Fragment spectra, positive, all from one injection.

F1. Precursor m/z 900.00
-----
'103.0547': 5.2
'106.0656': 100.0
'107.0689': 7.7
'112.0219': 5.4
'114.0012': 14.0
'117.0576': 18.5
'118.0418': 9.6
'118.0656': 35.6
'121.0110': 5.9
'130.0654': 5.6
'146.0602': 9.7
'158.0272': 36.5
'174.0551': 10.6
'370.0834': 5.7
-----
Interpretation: By mass alone: 130.0654 C9H8N+, 118.0656 C8H8N+, 106.0656 C7H8N+, 103.0547 C8H7+. It comes off at 2.5 min.

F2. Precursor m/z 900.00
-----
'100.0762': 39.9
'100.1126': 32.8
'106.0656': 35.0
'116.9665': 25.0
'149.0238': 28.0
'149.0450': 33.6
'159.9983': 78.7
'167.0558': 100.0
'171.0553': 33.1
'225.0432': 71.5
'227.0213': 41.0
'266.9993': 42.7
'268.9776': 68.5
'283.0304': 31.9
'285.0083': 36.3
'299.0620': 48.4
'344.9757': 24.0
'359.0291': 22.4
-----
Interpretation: By mass alone: 149.0450 C5H9O5+, 106.0656 C7H8N+, 100.1126 C6H14N+, 100.0762 C5H10NO+. It comes off at 2.4 min.

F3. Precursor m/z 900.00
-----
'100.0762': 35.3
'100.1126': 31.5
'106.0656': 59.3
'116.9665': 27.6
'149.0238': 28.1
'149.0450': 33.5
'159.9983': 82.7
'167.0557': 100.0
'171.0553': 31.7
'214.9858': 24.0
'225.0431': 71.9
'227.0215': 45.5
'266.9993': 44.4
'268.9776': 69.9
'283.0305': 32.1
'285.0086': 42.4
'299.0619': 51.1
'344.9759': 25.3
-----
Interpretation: By mass alone: 149.0450 C5H9O5+, 106.0656 C7H8N+, 100.1126 C6H14N+, 100.0762 C5H10NO+. It comes off at 2.5 min.

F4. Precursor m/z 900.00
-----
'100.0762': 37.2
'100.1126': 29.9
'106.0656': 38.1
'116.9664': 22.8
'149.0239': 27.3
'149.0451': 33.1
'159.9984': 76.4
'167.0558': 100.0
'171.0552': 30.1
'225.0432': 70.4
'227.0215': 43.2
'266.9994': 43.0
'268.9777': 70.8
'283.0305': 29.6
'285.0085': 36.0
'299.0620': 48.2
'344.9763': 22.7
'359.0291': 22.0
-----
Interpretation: By mass alone: 149.0451 C5H9O5+, 106.0656 C7H8N+, 100.1126 C6H14N+, 100.0762 C5H10NO+. It comes off at 2.5 min.

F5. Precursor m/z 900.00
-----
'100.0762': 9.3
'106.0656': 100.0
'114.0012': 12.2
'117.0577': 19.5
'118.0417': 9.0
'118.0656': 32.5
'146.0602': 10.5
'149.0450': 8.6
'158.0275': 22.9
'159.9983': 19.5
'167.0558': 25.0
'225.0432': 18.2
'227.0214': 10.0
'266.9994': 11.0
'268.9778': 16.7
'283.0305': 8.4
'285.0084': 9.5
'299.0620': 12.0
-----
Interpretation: By mass alone: 149.0450 C5H9O5+, 118.0656 C8H8N+, 106.0656 C7H8N+, 100.0762 C5H10NO+. It comes off at 2.5 min.

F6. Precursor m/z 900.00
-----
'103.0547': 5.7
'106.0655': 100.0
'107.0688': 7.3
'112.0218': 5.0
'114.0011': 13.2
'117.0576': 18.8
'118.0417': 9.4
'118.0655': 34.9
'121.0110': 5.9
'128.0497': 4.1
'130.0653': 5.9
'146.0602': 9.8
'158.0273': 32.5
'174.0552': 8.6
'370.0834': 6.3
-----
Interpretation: By mass alone: 130.0653 C9H8N+, 118.0655 C8H8N+, 106.0655 C7H8N+, 103.0547 C8H7+. It comes off at 2.5 min.

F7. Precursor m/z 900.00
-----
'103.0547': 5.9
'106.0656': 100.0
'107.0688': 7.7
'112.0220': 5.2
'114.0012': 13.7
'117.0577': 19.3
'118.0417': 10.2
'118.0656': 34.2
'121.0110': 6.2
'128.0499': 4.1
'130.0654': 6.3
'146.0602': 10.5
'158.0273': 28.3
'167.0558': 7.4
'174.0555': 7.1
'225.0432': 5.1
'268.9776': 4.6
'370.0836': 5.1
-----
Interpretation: By mass alone: 130.0654 C9H8N+, 118.0656 C8H8N+, 106.0656 C7H8N+, 103.0547 C8H7+. It comes off at 2.5 min.

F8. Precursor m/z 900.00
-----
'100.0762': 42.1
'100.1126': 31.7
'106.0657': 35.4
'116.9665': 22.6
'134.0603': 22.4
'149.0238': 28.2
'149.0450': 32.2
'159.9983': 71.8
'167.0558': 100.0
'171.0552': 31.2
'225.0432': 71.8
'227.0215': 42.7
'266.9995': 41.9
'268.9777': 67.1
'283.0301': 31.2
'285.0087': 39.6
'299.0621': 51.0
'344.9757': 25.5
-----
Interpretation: By mass alone: 149.0450 C5H9O5+, 106.0657 C7H8N+, 100.1126 C6H14N+, 100.0762 C5H10NO+. It comes off at 2.4 min.

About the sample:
Acquired on: Q Exactive HF
Preparation in this study: Mixture of known natural product standards analysed on a Q Exactive HF with DDA MS/MS or all-ion fragmentation.
Sample metadata: material: mixture of known natural products; run type: standard; method: all ion fragmentation (AIF), Q Exactive HF
Data set: DDA MS/MS and AIF of a mixture of known Natural Products.
